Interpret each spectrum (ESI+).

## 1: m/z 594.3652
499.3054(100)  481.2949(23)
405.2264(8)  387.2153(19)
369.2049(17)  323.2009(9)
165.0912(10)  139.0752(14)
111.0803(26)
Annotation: [M+NH4]+ of C32H48O9; a weak lead is CC(=O)OC(C)(C)C=CC(=O)C(C)(O)C1C(O)CC2(C)C3C(O)C=C4C(CC(O)C(O)C4(C)C)C3(C)C(=O)CC12C or something close to it. Likely class: Steroids and steroid derivatives. Confidence 0.51. It comes off at 222 s.
Fragment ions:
111.0803 = C7H11O+
139.0752 = C8H11O2+
165.0912 = C10H13O2+
323.2009 = C22H27O2+
387.2153 = C23H31O5+
405.2264 = C23H33O6+
481.2949 = C30H41O5+
499.3054 = C30H43O6+
Candidates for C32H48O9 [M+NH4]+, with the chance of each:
CC(=O)OC(C)(C)C=CC(=O)C(C)(O)C1C(O)CC2(C)C3C(O)C=C4C(CC(O)C(O)C4(C)C)C3(C)C(=O)CC12C 34%
CC(=O)OC1C(C(C)(O)C(=O)C=CC(C)(C)O)C2(C)CC(=O)C3(C)C4CC(O)C(O)C(C)(C)C4=CCC3C2(C)C1O 5%
CC(=O)OC(C)(C)C=CC(=O)C(C)(O)C1C(O)CC2(C)C3CC=C(C(C)C)C(CC(=O)CO)C3(CO)C(=O)CC12C 4%
CC(=O)OC1C(O)C(C(C)(O)C(=O)C=CC(C)(C)O)C2(C)CC(=O)C3(C)C4CC(O)C(O)C(C)(C)C4=CCC3C12C 4%
other 53%

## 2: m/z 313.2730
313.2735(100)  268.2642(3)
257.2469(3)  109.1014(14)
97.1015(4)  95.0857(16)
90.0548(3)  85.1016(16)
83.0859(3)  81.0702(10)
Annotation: Tentatively the lipid MG 16:0 (C19H38O4, [M+H-H2O]+). Confidence 0.63. It comes off at 307 s.
Fragment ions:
81.0702 = C6H9+
83.0859 = C6H11+
85.1016 = C6H13+
95.0857 = C7H11+
97.1015 = C7H13+
109.1014 = C8H13+
257.2469 = C16H33O2+
313.2735 = C19H37O3+ (precursor)

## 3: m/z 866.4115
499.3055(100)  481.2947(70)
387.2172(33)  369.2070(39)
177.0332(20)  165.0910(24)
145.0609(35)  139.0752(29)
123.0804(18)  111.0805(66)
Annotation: Tentative composition C42H64N3O14S+. Confidence 0.61. It comes off at 208 s.
Fragment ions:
111.0805 = C7H11O+
123.0804 = C8H11O+
139.0752 = C8H11O2+
145.0609 = C5H9N2O3+
165.0910 = C10H13O2+
Candidates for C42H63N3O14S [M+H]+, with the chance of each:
CC(=O)OC(C)(C)C(CC(=O)C(C)(O)C1C(O)CC2(C)C3CC=C4C(CC(O)C(=O)C4(C)C)C3(C)C(=O)CC12C)SCC(NC(=O)CCC(N)C(=O)O)C(=O)NCC(=O)O (in silico) 15%
other 85%

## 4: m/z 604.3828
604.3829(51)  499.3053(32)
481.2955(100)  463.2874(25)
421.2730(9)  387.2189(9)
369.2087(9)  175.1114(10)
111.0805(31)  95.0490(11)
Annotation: Composition C34H54NO8+; not identified further. It comes off at 266 s.

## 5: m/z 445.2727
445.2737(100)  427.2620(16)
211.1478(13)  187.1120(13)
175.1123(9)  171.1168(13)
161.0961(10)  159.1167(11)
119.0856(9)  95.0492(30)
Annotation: Tentative composition C30H37O3+. A better scan would help confirm this. Confidence 0.75. It comes off at 266 s.
Fragment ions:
95.0492 = C6H7O+
119.0856 = C9H11+
159.1167 = C12H15+
161.0961 = C11H13O+
171.1168 = C13H15+
175.1123 = C12H15O+
187.1120 = C13H15O+
211.1478 = C16H19+
427.2620 = C30H35O2+
445.2737 = C30H37O3+ (precursor)

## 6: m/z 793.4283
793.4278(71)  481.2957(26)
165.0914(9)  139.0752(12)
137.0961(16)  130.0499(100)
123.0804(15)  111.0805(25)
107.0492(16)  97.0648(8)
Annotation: By mass alone: 130.0499 C5H8NO3+. No formula scored well. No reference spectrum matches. It comes off at 207 s.

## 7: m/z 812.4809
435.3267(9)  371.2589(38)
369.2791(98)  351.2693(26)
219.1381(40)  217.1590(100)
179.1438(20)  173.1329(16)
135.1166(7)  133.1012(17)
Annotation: Likely formula C42H66O14 ([M+NH4]+, ion C42H70NO14+). Confidence 0.77. It comes off at 234 s.
Fragment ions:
133.1012 = C10H13+
135.1166 = C10H15+
173.1329 = C13H17+
179.1438 = C12H19O+
217.1590 = C15H21O+
219.1381 = C14H19O2+
351.2693 = C25H35O+
369.2791 = C25H37O2+
371.2589 = C24H35O3+
435.3267 = C30H43O2+

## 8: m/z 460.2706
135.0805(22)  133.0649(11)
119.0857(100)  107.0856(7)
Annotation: Likely formula C26H34O6 ([M+NH4]+, ion C26H38NO6+). A better scan would help confirm this. Confidence 0.76. It comes off at 305 s.
Fragment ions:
107.0856 = C8H11+
119.0857 = C9H11+
133.0649 = C9H9O+
135.0805 = C9H11O+

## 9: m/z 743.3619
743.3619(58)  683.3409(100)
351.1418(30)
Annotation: [M+Na]+ of C38H56O13; probably Cucurbitacin B 2-O-beta-D-glucoside, CC(=O)OC(C)(C)C=CC(=O)C(C)(O)C1C(O)CC2(C)C3CC=C4C(CC(OC5OC(CO)C(O)C(O)C5O)C(=O)C4(C)C)C3(C)C(=O)CC12C or a near isomer. Likely class: Steroids and steroid derivatives. Confidence 0.87. It comes off at 223 s.
Fragment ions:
351.1418 = C16H24NaO7+
683.3409 = C36H52NaO11+
743.3619 = C38H56NaO13+ (precursor)
Candidates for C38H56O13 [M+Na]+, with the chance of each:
Cucurbitacin B 2-O-beta-D-glucoside, CC(=O)OC(C)(C)C=CC(=O)C(C)(O)C1C(O)CC2(C)C3CC=C4C(CC(OC5OC(CO)C(O)C(O)C5O)C(=O)C4(C)C)C3(C)C(=O)CC12C 49%
CC(=O)OC(C)(C)C=CC(=O)C(C)(O)C1C(OC2OC(CO)C(O)C(O)C2O)CC2(C)C3CC=C4C(CC(O)C(=O)C4(C)C)C3(C)C(=O)CC12C 5%
CC(=O)OC(C)(C)C=CC(=O)C(C)(O)C1C(O)CC2(C)C3CC=C4C(CC5OC6OC(CO)C(O)C(O)C6OC5(O)C4(C)C)C3(C)C(=O)CC12C 5%
other 41%

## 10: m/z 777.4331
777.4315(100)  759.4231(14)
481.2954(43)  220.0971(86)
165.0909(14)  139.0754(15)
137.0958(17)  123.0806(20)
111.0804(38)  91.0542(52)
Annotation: Precursor loses H2O to 759.4231. By mass alone: 123.0806 C8H11O+, 91.0542 C7H7+. Commonly read as 91.0542 (benzyl or tropylium), though other structures fit. No formula scored well. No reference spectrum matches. It comes off at 232 s.

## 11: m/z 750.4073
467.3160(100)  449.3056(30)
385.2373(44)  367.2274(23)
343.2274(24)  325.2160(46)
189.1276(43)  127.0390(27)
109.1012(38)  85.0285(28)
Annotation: Likely formula C39H56O13 ([M+NH4]+, ion C39H60NO13+). Confidence 0.81. It comes off at 258 s.
Fragment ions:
85.0285 = C4H5O2+
109.1012 = C8H13+
127.0390 = C6H7O3+
189.1276 = C13H17O+
325.2160 = C22H29O2+
343.2274 = C22H31O3+
367.2274 = C24H31O3+
385.2373 = C24H33O4+
449.3056 = C30H41O3+
467.3160 = C30H43O4+
Candidates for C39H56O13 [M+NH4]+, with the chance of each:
CC(C)=CC1CC(C)(O)C2C(CC3(C)C4CC=C5C(CC(OC6OC(COC(=O)CC(=O)O)C(O)C(O)C6O)C(=O)C5(C)C)C4(C)C(=O)CC23C)O1 (in silico) 17%
other 83%

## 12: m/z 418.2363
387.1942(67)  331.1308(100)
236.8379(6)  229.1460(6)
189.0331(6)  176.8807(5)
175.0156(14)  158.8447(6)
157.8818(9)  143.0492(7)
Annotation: Precursor loses CH5N to 387.1942. Ranked ion formulas (unconfirmed): C20H37NO6P+, score 0.50. Top candidate: [M+H]+ of C20H36NO6P. Under C20H37NO6P+: peaks explained: 387.1942 C19H32O6P+, 331.1308 C15H24O6P+, 175.0156 C6H8O4P+, 143.0492 C10H7O+. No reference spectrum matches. It comes off at 286 s.

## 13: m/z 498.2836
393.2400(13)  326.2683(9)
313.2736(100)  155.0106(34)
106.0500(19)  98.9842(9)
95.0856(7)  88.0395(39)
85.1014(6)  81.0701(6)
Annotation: Tentatively the lipid LPS 16:0 (C22H44NO9P, [M+H]+). Confidence 0.55. It comes off at 302 s.
Fragment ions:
81.0701 = C6H9+
85.1014 = C6H13+
88.0395 = C3H6NO2+
95.0856 = C7H11+
98.9842 = H4O4P+
106.0500 = C3H8NO3+
155.0106 = C3H8O5P+
313.2736 = C19H37O3+
326.2683 = C19H36NO3+
393.2400 = C19H38O6P+

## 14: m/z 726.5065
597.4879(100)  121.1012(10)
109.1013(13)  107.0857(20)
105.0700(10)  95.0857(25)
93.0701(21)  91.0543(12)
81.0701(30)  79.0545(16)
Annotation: [M+NH4]+ of C40H69O8P; a weak lead is CCC=CCC=CCC=CCCCCCCCC(=O)OC(COC(=O)CCCCCCCC=CCC=CCCCCC)COP(=O)(O)OC or something close to it. Confidence 0.66. It comes off at 304 s.
Fragment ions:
79.0545 = C6H7+
81.0701 = C6H9+
91.0543 = C7H7+
93.0701 = C7H9+
95.0857 = C7H11+
105.0700 = C8H9+
107.0857 = C8H11+
109.1013 = C8H13+
Candidates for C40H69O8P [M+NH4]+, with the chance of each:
CCC=CCC=CCC=CCCCCCCCC(=O)OC(COC(=O)CCCCCCCC=CCC=CCCCCC)COP(=O)(O)OC 66%
CCC=CCC=CCC=CCCCCCCCCCC(=O)OC(COC(=O)CCCCCCCC=CCC=CCCC)COP(=O)(O)OC 4%
other 30%

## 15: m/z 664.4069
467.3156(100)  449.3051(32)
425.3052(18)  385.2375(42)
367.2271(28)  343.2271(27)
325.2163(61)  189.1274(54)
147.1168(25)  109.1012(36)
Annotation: Likely formula C36H54O10 ([M+NH4]+, ion C36H58NO10+). Confidence 0.89. It comes off at 250 s.
Fragment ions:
109.1012 = C8H13+
147.1168 = C11H15+
189.1274 = C13H17O+
325.2163 = C22H29O2+
343.2271 = C22H31O3+
367.2271 = C24H31O3+
385.2375 = C24H33O4+
425.3052 = C28H41O3+
467.3156 = C30H43O4+
Candidates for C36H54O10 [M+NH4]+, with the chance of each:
CC(C)=CC1CC(C)(O)C2C(CC3(C)C4CC=C5C(CC(OC6OC(CO)C(O)C(O)C6O)C(=O)C5(C)C)C4(C)C(=O)CC23C)O1 (in silico) 12%
other 88%

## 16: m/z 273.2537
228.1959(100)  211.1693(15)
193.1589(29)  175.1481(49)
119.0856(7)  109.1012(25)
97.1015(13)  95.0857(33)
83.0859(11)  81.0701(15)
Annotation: Precursor loses C2H7N to 228.1959. By mass alone: 109.1012 C8H13+, 97.1015 C7H13+, 95.0857 C7H11+, 83.0859 C6H11+, 81.0701 C6H9+. Ranked ion formulas (unconfirmed): C15H33N2O2+, score 0.42. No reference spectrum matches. It comes off at 246 s.

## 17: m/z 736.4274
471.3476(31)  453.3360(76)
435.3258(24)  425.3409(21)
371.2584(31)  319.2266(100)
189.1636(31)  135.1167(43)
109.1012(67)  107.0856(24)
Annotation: Likely formula C39H58O12 ([M+NH4]+, ion C39H62NO12+). Confidence 0.87. It comes off at 254 s.
Fragment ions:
107.0856 = C8H11+
109.1012 = C8H13+
135.1167 = C10H15+
189.1636 = C14H21+
319.2266 = C20H31O3+
371.2584 = C24H35O3+
425.3409 = C29H45O2+
435.3258 = C30H43O2+
453.3360 = C30H45O3+
471.3476 = C30H47O4+

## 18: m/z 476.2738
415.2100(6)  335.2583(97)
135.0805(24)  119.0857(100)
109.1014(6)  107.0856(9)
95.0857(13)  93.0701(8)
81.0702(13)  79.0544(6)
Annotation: By mass alone: 119.0857 C9H11+, 109.1014 C8H13+, 107.0856 C8H11+, 95.0857 C7H11+, 93.0701 C7H9+, 81.0702 C6H9+, 79.0544 C6H7+. No formula scored well. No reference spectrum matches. It comes off at 289 s.

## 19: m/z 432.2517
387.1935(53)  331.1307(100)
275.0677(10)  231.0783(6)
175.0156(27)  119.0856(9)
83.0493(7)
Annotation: Precursor loses C2H7N to 387.1935. Ranked ion formulas (unconfirmed): C21H39NO6P+, score 0.55. Top candidate: [M+H]+ of C21H38NO6P. Under C21H39NO6P+: assigned ions: 387.1935 C19H32O6P+, 331.1307 C15H24O6P+, 275.0677 C11H16O6P+, 231.0783 C10H16O4P+, 175.0156 C6H8O4P+, 119.0856 C9H11+, 83.0493 C5H7O+. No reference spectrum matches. It comes off at 285 s.

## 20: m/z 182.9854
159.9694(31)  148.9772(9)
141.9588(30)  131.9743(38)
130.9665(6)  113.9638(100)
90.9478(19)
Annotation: Likely inorganic or metal-containing ion. Confidence 0.80. It comes off at 286 s.

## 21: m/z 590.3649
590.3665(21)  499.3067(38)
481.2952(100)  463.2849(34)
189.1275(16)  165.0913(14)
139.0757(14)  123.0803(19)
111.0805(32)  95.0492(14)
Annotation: [M+NH4]+ of C33H48O8; best candidate, uncertain: CCC(=O)OC(C)(C)C=CC(=O)C(C)(O)C1C(O)CC2(C)C3CC=C4C(CC(O)C(=O)C4(C)C)C3(C)C(=O)CC12C. Likely class: Steroids and steroid derivatives. Confidence 0.62. It comes off at 266 s.
Fragment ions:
95.0492 = C6H7O+
111.0805 = C7H11O+
123.0803 = C8H11O+
139.0757 = C8H11O2+
165.0913 = C10H13O2+
189.1275 = C13H17O+
463.2849 = C30H39O4+
481.2952 = C30H41O5+
499.3067 = C30H43O6+
590.3665 = C33H52NO8+ (precursor)
Candidates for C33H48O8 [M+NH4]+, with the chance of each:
CCC(=O)OC(C)(C)C=CC(=O)C(C)(O)C1C(O)CC2(C)C3CC=C4C(CC(O)C(=O)C4(C)C)C3(C)C(=O)CC12C 62%
other 38%

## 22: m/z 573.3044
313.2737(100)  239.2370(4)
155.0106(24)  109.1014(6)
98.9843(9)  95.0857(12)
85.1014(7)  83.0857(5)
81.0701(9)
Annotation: Tentatively the lipid LPI 16:0 (C25H49O12P, [M+H]+). This ion alone may not settle the call. Confidence 0.51. It comes off at 297 s.
Fragment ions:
81.0701 = C6H9+
83.0857 = C6H11+
85.1014 = C6H13+
95.0857 = C7H11+
98.9843 = H4O4P+
109.1014 = C8H13+
155.0106 = C3H8O5P+
239.2370 = C16H31O+
313.2737 = C19H37O3+

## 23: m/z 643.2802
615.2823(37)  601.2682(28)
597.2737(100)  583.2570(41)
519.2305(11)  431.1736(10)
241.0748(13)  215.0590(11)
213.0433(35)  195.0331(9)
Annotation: Precursor loses C2H2O to 601.2682, CH2O2 to 597.2737, C2H4O2 to 583.2570. Ranked ion formulas (unconfirmed): C32H43N4O8S+, score 0.09. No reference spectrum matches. It comes off at 267 s.

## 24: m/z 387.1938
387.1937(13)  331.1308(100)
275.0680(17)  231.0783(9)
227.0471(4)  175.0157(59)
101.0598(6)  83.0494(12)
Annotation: Tentative composition C21H27N2O5+. Confidence 0.75. It comes off at 285 s.
Fragment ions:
83.0494 = C5H7O+
101.0598 = C5H9O2+
275.0680 = C13H11N2O5+
331.1308 = C17H19N2O5+
387.1937 = C21H27N2O5+ (precursor)

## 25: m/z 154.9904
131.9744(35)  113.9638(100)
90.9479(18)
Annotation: Likely inorganic or metal-containing ion. Confidence 0.80. It comes off at 285 s.

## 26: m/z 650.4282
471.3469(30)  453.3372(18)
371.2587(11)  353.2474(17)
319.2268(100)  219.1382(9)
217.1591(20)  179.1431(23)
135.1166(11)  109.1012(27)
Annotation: Likely formula C36H56O9 ([M+NH4]+, ion C36H60NO9+). Confidence 0.81. It comes off at 244 s.
Fragment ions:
109.1012 = C8H13+
135.1166 = C10H15+
179.1431 = C12H19O+
217.1591 = C15H21O+
219.1382 = C14H19O2+
319.2268 = C20H31O3+
353.2474 = C24H33O2+
371.2587 = C24H35O3+
453.3372 = C30H45O3+
471.3469 = C30H47O4+
Candidates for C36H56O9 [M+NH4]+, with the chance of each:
CC(C)=CC1CC(C)(O)C2C(CC3(C)C4CC=C5C(CCC(OC6OC(CO)C(O)C(O)C6O)C5(C)C)C4(C)C(=O)CC23C)O1 (in silico) 14%
other 86%

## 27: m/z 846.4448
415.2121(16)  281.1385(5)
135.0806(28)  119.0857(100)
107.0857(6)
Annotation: By mass alone: 135.0806 C9H11O+, 119.0857 C9H11+, 107.0857 C8H11+. No formula scored well. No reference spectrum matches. It comes off at 290 s.

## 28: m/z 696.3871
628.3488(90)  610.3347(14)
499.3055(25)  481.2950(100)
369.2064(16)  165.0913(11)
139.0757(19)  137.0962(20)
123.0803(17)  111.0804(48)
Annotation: By mass alone: 137.0962 C9H13O+. Ranked ion formulas (unconfirmed): C36H59NO10P+, score 0.20. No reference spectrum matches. It comes off at 210 s.

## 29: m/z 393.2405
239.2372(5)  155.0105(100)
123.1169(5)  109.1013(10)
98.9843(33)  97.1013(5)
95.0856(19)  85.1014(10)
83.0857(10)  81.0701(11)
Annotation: Composition C19H38O6P+; not identified further. Confidence 0.99. It comes off at 316 s.
Fragment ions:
81.0701 = C6H9+
83.0857 = C6H11+
85.1014 = C6H13+
95.0856 = C7H11+
97.1013 = C7H13+
98.9843 = H4O4P+
109.1013 = C8H13+
123.1169 = C9H15+
155.0105 = C3H8O5P+
239.2372 = C16H31O+

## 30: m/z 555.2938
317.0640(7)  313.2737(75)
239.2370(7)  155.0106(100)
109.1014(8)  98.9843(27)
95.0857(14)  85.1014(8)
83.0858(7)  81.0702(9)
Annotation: Likely the lipid LPI 16:0 (C25H49O12P, [M+H-H2O]+). Confidence 0.83. It comes off at 297 s.
Fragment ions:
81.0702 = C6H9+
83.0858 = C6H11+
85.1014 = C6H13+
95.0857 = C7H11+
98.9843 = H4O4P+
109.1014 = C8H13+
155.0106 = C3H8O5P+
239.2370 = C16H31O+
313.2737 = C19H37O3+
317.0640 = C9H18O10P+

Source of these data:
Source: Cucumis melo
Mass spectrometer: Q Exactive
Sample metadata: time: 5 days; material: root, middle section
Study: bacterized roots
